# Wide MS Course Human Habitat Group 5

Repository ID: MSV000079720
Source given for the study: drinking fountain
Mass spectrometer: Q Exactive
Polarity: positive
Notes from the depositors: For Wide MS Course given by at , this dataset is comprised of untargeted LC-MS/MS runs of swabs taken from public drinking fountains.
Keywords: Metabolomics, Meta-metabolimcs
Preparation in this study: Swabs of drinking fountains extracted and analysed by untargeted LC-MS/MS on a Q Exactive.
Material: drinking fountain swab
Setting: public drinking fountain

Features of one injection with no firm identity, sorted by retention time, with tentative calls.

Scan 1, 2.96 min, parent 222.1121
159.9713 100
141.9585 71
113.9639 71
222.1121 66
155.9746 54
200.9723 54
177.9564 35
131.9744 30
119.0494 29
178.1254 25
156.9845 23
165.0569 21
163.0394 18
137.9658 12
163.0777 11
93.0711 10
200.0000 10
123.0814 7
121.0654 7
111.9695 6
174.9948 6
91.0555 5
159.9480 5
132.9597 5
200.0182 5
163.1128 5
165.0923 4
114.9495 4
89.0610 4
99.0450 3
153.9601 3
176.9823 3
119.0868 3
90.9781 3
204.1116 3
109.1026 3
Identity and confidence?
Tentative composition C12H16NO3+. This spectrum alone may not be enough to confirm it. Much of the strong signal is not assigned to this ion.

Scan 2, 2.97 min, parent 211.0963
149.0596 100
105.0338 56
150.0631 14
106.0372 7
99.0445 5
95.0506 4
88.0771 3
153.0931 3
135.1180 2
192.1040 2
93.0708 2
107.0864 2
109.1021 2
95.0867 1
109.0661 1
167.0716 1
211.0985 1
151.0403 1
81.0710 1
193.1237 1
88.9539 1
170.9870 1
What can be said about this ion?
Likely 2-(2-Hydroxyethoxy)ethyl benzoate, O=C(OCCOCCO)c1ccccc1 (C11H14O4, [M+H]+).
Peak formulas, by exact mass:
- m/z 99.0445 C5H7O2+
- m/z 105.0338 C7H5O+ benzoyl
- m/z 149.0596 C9H9O2+ loss of C2H6O2
- m/z 211.0985 precursor
Candidates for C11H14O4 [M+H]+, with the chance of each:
- 2-(2-Hydroxyethoxy)ethyl benzoate, O=C(OCCOCCO)c1ccccc1 75%
- not listed 25%

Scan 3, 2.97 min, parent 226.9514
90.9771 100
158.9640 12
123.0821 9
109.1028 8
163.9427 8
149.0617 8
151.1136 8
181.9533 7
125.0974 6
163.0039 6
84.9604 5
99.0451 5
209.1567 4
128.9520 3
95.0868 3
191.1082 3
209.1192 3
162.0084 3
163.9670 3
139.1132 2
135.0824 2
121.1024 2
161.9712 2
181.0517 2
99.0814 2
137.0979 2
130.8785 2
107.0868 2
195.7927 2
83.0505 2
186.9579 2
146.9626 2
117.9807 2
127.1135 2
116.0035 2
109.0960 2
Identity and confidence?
Reads as inorganic or metal-containing ion. A better scan would help confirm this.

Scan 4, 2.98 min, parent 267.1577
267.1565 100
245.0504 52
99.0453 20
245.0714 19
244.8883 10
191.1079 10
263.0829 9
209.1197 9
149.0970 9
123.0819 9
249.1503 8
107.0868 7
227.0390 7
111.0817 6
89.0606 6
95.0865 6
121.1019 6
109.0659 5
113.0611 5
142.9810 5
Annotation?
Unknown.

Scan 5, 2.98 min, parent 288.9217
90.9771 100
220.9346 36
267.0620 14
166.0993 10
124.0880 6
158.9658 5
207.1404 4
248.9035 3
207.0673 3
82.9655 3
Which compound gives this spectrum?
Reads as inorganic or metal-containing ion.

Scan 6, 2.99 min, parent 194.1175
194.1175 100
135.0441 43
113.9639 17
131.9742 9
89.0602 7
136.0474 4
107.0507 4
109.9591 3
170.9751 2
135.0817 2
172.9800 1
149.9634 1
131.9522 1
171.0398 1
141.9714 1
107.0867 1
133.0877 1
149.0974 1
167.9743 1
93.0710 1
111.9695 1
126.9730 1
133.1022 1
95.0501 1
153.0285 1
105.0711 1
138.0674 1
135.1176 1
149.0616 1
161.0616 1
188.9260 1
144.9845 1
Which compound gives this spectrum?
The ion is C11H16NO2+. A better scan would help confirm this.
Peak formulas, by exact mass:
- m/z 135.0441 C8H7O2+ loss of C3H9N
- m/z 194.1175 precursor

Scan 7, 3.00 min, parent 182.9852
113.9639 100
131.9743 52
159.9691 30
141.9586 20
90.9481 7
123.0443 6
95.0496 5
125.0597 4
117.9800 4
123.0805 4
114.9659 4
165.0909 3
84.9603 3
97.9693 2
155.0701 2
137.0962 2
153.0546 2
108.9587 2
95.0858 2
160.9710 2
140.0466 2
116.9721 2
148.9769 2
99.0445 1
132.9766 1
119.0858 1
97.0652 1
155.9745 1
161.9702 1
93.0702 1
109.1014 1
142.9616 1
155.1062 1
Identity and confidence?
Reads as inorganic or metal-containing ion.

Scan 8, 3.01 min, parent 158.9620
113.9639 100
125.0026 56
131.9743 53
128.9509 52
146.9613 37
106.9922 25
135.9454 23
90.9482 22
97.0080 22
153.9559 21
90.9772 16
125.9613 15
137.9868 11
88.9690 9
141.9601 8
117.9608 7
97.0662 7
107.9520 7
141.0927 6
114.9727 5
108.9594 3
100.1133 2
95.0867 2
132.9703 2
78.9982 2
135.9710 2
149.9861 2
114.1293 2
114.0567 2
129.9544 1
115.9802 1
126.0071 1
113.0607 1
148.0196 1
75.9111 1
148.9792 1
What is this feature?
Reads as inorganic or metal-containing ion.

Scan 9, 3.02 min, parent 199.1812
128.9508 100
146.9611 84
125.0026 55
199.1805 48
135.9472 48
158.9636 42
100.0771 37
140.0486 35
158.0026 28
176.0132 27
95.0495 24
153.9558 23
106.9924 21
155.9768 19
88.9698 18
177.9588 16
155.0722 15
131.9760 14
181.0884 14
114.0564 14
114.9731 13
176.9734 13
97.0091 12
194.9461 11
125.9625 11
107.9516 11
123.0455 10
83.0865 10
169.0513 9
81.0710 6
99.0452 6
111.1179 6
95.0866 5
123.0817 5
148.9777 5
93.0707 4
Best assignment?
Not annotated.

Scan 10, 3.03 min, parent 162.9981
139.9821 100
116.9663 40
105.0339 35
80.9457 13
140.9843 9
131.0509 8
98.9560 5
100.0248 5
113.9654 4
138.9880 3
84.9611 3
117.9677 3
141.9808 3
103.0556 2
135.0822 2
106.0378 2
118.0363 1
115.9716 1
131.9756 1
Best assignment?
Reads as inorganic or metal-containing ion.

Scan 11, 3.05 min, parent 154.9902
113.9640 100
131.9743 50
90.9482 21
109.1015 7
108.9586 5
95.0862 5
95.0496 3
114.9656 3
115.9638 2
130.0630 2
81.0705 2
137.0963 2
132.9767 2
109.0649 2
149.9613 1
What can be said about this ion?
Probably not a sample metabolite as such: iron adduct ion, FeC4H7N2O+.

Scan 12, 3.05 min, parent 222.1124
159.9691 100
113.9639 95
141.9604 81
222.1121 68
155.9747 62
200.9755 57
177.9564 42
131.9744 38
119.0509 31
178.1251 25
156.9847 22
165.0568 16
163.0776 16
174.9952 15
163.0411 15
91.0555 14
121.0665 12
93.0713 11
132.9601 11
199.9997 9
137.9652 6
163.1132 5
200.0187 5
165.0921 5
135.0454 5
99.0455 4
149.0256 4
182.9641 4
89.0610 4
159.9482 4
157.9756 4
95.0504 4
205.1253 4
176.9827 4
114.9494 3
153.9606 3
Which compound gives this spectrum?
The ion is C12H16NO3+. A better scan would help confirm this. Much of the strong signal is not assigned to this ion.

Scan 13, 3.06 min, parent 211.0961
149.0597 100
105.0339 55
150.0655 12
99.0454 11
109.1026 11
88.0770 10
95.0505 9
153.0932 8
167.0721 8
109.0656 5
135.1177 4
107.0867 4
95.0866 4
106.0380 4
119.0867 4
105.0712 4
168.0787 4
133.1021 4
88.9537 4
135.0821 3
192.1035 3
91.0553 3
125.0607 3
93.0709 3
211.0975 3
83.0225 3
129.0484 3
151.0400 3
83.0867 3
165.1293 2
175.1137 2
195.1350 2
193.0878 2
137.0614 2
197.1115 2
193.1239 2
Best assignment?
[M+H]+ of C11H14O4; a weak lead is 2-(2-Hydroxyethoxy)ethyl benzoate, O=C(OCCOCCO)c1ccccc1 or something close to it. Class: Benzene and substituted derivatives.
Peak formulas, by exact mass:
- m/z 105.0339 C7H5O+
- m/z 107.0867 C8H11+
- m/z 109.0656 C7H9O+
- m/z 149.0597 C9H9O2+ loss of C2H6O2
- m/z 211.0975 precursor
Candidates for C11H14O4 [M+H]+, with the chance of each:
- 2-(2-Hydroxyethoxy)ethyl benzoate, O=C(OCCOCCO)c1ccccc1 42%
- not listed 58%

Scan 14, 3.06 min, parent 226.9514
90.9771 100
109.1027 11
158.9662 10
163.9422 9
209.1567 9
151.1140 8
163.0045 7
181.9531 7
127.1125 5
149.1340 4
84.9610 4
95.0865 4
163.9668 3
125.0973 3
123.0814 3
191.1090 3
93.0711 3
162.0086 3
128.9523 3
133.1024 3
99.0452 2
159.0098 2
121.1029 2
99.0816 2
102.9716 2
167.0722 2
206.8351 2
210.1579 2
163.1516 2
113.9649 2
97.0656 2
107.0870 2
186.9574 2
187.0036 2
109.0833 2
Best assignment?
Reads as inorganic or metal-containing ion.

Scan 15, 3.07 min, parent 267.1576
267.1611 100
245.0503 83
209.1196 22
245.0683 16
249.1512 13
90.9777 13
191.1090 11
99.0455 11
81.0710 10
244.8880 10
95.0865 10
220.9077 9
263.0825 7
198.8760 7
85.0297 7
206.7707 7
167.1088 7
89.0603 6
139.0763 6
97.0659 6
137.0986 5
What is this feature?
By mass alone: 89.0603 C4H9O2+.

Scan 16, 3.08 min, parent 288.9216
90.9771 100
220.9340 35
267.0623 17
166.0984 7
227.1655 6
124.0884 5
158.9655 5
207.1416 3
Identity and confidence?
Reads as inorganic or metal-containing ion.
